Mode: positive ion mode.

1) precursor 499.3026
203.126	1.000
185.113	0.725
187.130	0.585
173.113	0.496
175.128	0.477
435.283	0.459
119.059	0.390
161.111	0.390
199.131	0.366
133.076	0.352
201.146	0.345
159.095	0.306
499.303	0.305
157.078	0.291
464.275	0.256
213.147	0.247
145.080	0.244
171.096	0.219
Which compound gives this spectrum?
By mass alone: 133.076 C8H9N2+. No formula scored well. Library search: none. It comes off at 3.9 min.

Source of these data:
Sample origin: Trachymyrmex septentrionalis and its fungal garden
MS platform: impact HD
This injection: latitude and longitude as deposited: 35.86 N, 78.76 W; extract: dichloromethane:methanol 2:1; material: fungus garden
Title: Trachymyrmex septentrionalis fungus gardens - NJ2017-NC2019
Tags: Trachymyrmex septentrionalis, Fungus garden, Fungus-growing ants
